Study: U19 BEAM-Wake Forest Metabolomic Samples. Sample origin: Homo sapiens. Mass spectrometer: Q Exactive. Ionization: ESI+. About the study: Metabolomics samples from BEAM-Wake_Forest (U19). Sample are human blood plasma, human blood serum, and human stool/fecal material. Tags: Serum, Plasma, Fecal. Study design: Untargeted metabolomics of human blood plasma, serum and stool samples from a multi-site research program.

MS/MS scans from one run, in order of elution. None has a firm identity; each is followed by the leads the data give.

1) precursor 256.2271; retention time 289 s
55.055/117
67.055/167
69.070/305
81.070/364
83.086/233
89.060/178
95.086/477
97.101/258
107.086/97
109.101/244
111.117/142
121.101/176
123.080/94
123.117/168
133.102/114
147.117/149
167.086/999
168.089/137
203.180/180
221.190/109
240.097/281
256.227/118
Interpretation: Tentative composition C15H30NO2+. A better scan would help confirm this. Estimated probability 0.74.
Fragment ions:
  256.227 = C15H30NO2+ (precursor)
  221.190 = C15H25O+
  203.180 = C15H23+
  133.102 = C10H13+
  123.117 = C9H15+
  123.080 = C8H11O+
  121.101 = C9H13+
  111.117 = C8H15+
  109.101 = C8H13+
  107.086 = C8H11+
  97.101 = C7H13+
  95.086 = C7H11+
  83.086 = C6H11+
  81.070 = C6H9+
  69.070 = C5H9+
  67.055 = C5H7+
  55.055 = C4H7+

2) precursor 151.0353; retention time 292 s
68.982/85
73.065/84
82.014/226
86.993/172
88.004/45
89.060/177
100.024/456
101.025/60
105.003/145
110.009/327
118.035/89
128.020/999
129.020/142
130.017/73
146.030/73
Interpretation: Probably not a sample metabolite as such: magnesium adduct ion, MgC5H7N2O2+. Estimated probability 0.79.

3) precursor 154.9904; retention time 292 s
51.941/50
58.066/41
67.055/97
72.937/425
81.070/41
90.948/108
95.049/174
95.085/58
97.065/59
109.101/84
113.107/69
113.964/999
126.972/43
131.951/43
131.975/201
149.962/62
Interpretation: Probably not a sample metabolite as such: iron adduct ion, FeC4H7N2O+. Estimated probability 0.96.

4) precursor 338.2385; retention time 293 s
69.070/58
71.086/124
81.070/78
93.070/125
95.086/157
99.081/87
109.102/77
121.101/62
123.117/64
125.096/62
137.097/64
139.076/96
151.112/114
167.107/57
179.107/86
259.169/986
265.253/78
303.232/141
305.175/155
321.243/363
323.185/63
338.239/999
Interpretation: By mass alone: 137.097 C9H13O+, 125.096 C8H13O+, 123.117 C9H15+, 121.101 C9H13+, 109.102 C8H13+, 99.081 C6H11O+, 95.086 C7H11+, 93.070 C7H9+, 81.070 C6H9+, 71.086 C5H11+, 69.070 C5H9+.

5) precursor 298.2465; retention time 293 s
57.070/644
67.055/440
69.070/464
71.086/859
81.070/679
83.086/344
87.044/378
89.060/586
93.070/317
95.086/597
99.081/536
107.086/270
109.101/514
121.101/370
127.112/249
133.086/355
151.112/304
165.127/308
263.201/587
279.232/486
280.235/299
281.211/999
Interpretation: Tentative composition C18H33O3+. The selected precursor is its M+1 isotope peak. Estimated probability 0.54.

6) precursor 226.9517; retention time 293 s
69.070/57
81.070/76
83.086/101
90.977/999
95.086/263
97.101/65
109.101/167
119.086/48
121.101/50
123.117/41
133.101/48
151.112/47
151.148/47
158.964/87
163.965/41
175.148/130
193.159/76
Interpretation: Probably not a sample metabolite as such: salt cluster ion, C3HO4F3Na3+. Estimated probability 0.95.

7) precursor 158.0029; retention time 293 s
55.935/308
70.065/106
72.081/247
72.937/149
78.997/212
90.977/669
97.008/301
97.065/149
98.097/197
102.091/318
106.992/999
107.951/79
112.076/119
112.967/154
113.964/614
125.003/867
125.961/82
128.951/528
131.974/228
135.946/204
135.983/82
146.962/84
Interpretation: Not annotated.

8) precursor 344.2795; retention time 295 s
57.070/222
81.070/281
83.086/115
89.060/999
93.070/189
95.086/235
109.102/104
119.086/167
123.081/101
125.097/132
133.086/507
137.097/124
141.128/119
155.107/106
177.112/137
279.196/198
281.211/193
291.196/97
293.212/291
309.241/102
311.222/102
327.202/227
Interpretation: Likely formula C19H34O4 ([M+NH4]+, ion C19H38NO4+). Estimated probability 0.88.
Fragment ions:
  281.211 = C17H29O3+
  155.107 = C9H15O2+
  141.128 = C9H17O+
  137.097 = C9H13O+
  125.097 = C8H13O+
  123.081 = C8H11O+
  119.086 = C9H11+
  109.102 = C8H13+
  95.086 = C7H11+
  93.070 = C7H9+
  83.086 = C6H11+
  81.070 = C6H9+
  57.070 = C4H9+

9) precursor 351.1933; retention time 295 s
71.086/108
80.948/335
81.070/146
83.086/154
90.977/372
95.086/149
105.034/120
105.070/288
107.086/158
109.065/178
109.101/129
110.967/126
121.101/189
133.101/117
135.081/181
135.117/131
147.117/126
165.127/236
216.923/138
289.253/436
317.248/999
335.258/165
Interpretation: Likely formula C18H32O4 ([M+K]+, ion C18H32KO4+). This ion alone may not settle the call. Estimated probability 0.74.
Fragment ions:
  165.127 = C11H17O+
  147.117 = C11H15+
  135.117 = C10H15+
  135.081 = C9H11O+
  133.101 = C10H13+
  121.101 = C9H13+
  109.101 = C8H13+
  109.065 = C7H9O+
  107.086 = C8H11+
  105.070 = C8H9+
  105.034 = C7H5O+
  95.086 = C7H11+
  83.086 = C6H11+
  81.070 = C6H9+
  71.086 = C5H11+

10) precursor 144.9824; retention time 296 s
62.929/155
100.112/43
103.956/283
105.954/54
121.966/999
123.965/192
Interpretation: Likely inorganic or metal-containing ion. Estimated probability 0.80.

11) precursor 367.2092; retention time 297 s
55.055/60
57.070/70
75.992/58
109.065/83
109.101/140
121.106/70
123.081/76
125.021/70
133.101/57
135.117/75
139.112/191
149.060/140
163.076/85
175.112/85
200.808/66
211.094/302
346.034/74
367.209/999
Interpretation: Tentative composition C18H32NaO6+. A better scan would help confirm this. Estimated probability 0.78.
Fragment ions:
  367.209 = C18H32NaO6+ (precursor)
  211.094 = C9H16NaO4+
  175.112 = C12H15O+
  163.076 = C10H11O2+
  149.060 = C9H9O2+
  139.112 = C9H15O+
  135.117 = C10H15+
  133.101 = C10H13+
  125.021 = C4H6NaO3+
  123.081 = C8H11O+
  109.101 = C8H13+
  109.065 = C7H9O+
  57.070 = C4H9+
  55.055 = C4H7+

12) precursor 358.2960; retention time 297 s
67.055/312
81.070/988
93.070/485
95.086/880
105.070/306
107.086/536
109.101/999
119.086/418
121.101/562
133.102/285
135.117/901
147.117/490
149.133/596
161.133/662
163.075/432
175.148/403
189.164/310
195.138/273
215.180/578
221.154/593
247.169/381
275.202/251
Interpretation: Likely formula C20H36O4 ([M+NH4]+, ion C20H40NO4+). A better scan would help confirm this. Estimated probability 0.73.
Fragment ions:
  195.138 = C12H19O2+
  189.164 = C14H21+
  175.148 = C13H19+
  163.075 = C10H11O2+
  161.133 = C12H17+
  149.133 = C11H17+
  147.117 = C11H15+
  135.117 = C10H15+
  133.102 = C10H13+
  121.101 = C9H13+
  119.086 = C9H11+
  109.101 = C8H13+
  107.086 = C8H11+
  105.070 = C8H9+
  95.086 = C7H11+
  93.070 = C7H9+
  81.070 = C6H9+
  67.055 = C5H7+

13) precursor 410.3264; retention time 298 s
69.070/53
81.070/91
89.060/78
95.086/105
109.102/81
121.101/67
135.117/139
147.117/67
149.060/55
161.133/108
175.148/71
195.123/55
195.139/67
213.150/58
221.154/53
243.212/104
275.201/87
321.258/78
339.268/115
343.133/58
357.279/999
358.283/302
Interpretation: [M+NH4]+ of C24H40O4; probably ChenoDeoxyCholic acid, CC(CCC(=O)O)C1CCC2C3C(O)CC4CC(O)CCC4(C)C3CCC12C or a near isomer. Class: Steroids and steroid derivatives. Estimated probability 0.82.
Fragment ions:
  357.279 = C24H37O2+
  339.268 = C24H35O+
  321.258 = C24H33+
  221.154 = C14H21O2+
  195.139 = C12H19O2+
  175.148 = C13H19+
  161.133 = C12H17+
  149.060 = C9H9O2+
  147.117 = C11H15+
  135.117 = C10H15+
  121.101 = C9H13+
  109.102 = C8H13+
  95.086 = C7H11+
  81.070 = C6H9+
  69.070 = C5H9+
Structure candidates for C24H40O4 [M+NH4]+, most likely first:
  Deoxycholic acid, CC(CCC(=O)O)C1CCC2C3CCC4CC(O)CCC4(C)C3CC(O)C12C, p=20%
  Hyodeoxycholic acid, CC(CCC(=O)O)C1CCC2C3CC(O)C4CC(O)CCC4(C)C3CCC12C, p=15%
  ChenoDeoxyCholic acid, CC(CCC(=O)O)C1CCC2C3C(O)CC4CC(O)CCC4(C)C3CCC12C, p=11%
  CC(CCC(=O)O)C1CCC2C3CCC4CC(O)CCC4(C)C3C(O)CC12C, p=7%
  1beta,3alpha-Dihydroxy-5beta-cholan-24-oic Acid, CC(CCC(=O)O)C1CCC2C3CCC4CC(O)CC(O)C4(C)C3CCC12C, p=4%
  not listed, p=43%

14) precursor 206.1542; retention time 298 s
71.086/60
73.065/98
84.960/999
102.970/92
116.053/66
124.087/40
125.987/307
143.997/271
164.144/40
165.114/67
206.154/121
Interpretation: Tentative composition C13H20NO+. A better scan would help confirm this. Some main peaks are unassigned, so the spectrum may be mixed.

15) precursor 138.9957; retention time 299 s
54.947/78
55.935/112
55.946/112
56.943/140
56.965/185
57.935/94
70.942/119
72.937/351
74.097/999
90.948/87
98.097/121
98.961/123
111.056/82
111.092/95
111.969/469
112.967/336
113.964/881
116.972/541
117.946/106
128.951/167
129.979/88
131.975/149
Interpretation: Likely inorganic or metal-containing ion. Estimated probability 0.80.

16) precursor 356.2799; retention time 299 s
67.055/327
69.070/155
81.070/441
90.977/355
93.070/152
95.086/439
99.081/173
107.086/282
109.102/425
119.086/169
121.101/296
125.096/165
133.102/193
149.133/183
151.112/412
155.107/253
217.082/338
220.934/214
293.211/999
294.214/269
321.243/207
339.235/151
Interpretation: Tentative composition C20H38NO4+. Estimated probability 0.84.
Fragment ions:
  321.243 = C20H33O3+
  293.211 = C18H29O3+
  155.107 = C9H15O2+
  151.112 = C10H15O+
  149.133 = C11H17+
  133.102 = C10H13+
  125.096 = C8H13O+
  121.101 = C9H13+
  119.086 = C9H11+
  109.102 = C8H13+
  107.086 = C8H11+
  99.081 = C6H11O+
  95.086 = C7H11+
  93.070 = C7H9+
  81.070 = C6H9+
  69.070 = C5H9+
  67.055 = C5H7+

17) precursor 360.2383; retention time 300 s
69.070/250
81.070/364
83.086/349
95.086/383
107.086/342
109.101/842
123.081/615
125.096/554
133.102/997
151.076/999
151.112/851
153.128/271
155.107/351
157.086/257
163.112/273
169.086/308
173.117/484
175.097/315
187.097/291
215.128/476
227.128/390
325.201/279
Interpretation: Likely formula C18H30O6 ([M+NH4]+, ion C18H34NO6+). Estimated probability 0.90.
Fragment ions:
  325.201 = C18H29O5+
  227.128 = C12H19O4+
  215.128 = C11H19O4+
  187.097 = C9H15O4+
  175.097 = C8H15O4+
  173.117 = C9H17O3+
  169.086 = C9H13O3+
  163.112 = C11H15O+
  157.086 = C8H13O3+
  155.107 = C9H15O2+
  153.128 = C10H17O+
  151.112 = C10H15O+
  151.076 = C9H11O2+
  133.102 = C10H13+
  125.096 = C8H13O+
  123.081 = C8H11O+
  109.101 = C8H13+
  107.086 = C8H11+
  95.086 = C7H11+
  83.086 = C6H11+
  81.070 = C6H9+
  69.070 = C5H9+

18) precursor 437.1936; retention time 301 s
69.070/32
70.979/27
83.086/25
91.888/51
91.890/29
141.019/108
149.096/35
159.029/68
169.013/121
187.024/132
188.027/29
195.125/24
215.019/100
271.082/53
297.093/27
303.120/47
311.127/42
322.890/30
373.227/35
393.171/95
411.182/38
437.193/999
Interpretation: Tentative composition C24H30NaO6+. A better scan would help confirm this. Estimated probability 0.81.
Fragment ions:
  437.193 = C24H30NaO6+ (precursor)
  311.127 = C17H20NaO4+
  303.120 = C15H20NaO5+
  187.024 = C7H7O6+
  169.013 = C7H5O5+
  159.029 = C6H7O5+
  149.096 = C10H13O+
  141.019 = C6H5O4+
  83.086 = C6H11+
  69.070 = C5H9+

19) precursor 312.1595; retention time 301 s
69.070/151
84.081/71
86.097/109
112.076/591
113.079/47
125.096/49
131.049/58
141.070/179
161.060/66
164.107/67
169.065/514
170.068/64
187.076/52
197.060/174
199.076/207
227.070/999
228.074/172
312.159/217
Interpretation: [M+H]+ of C19H21NO3, probably Piperettine, O=C(C=CC=CC=Cc1ccc2c(c1)OCO2)N1CCCCC1. Class: Benzodioxoles. Estimated probability 0.72.
Fragment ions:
  312.159 = C19H22NO3+ (precursor)
  227.070 = C14H11O3+ (piece *C(=O)C=CC=CC=Cc1ccc2c(c1)OCO2)
  199.076 = C13H11O2+ (piece *C=CC=CC=Cc1ccc2c(c1)OCO2)
  197.060 = C13H9O2+
  187.076 = C12H11O2+
  169.065 = C12H9O+
  164.107 = C10H14NO+ (piece *C=CC=CC(=O)N1CCCCC1)
  161.060 = C10H9O2+
  141.070 = C11H9+
  131.049 = C9H7O+
  125.096 = C8H13O+
  112.076 = C6H10NO+ (piece *C(=O)N1CCCCC1)
  86.097 = C5H12N+ (piece *N1CCCCC1)
  84.081 = C5H10N+ tetrahydropyridinium (piperidine type)
  69.070 = C5H9+
Structure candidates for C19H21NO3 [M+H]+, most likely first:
  Piperettine, O=C(C=CC=CC=Cc1ccc2c(c1)OCO2)N1CCCCC1, p=72%
  not listed, p=28%

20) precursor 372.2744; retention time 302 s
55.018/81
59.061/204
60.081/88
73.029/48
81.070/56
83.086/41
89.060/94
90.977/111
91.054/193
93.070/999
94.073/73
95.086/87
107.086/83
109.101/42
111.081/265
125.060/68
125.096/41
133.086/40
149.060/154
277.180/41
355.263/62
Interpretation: Tentative composition C20H38NO5+. Estimated probability 0.74.
Fragment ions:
  277.180 = C17H25O3+
  149.060 = C9H9O2+
  125.096 = C8H13O+
  125.060 = C7H9O2+
  111.081 = C7H11O+
  109.101 = C8H13+
  107.086 = C8H11+
  95.086 = C7H11+
  93.070 = C7H9+
  91.054 = C7H7+
  83.086 = C6H11+
  81.070 = C6H9+
  73.029 = C3H5O2+
  55.018 = C3H3O+

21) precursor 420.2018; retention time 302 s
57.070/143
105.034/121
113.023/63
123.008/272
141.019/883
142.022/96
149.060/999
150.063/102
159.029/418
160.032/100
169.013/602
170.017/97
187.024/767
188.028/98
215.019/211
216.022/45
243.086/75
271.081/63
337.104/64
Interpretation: [M+NH4]+ of C22H26O7, probably 2-[2-[2-(2-benzoyloxyethoxy)ethoxy]ethoxy]ethyl benzoate, O=C(OCCOCCOCCOCCOC(=O)c1ccccc1)c1ccccc1. Class: Benzene and substituted derivatives. Estimated probability 0.72.
Fragment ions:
  271.081 = C12H15O7+
  243.086 = C11H15O6+
  215.019 = C8H7O7+
  187.024 = C7H7O6+
  169.013 = C7H5O5+
  159.029 = C6H7O5+
  149.060 = C9H9O2+ (piece *CCOC(=O)c1ccccc1)
  141.019 = C6H5O4+
  113.023 = C5H5O3+
  105.034 = C7H5O+ benzoyl
  57.070 = C4H9+
Structure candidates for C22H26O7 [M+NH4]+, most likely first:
  2-[2-[2-(2-benzoyloxyethoxy)ethoxy]ethoxy]ethyl benzoate, O=C(OCCOCCOCCOCCOC(=O)c1ccccc1)c1ccccc1, p=72%
  not listed, p=28%

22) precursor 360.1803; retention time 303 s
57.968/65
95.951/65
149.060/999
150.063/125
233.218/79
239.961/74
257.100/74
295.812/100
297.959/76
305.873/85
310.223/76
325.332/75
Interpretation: Tentative composition C20H26NO5+. Estimated probability 0.81.
Fragment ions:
  149.060 = C9H9O2+
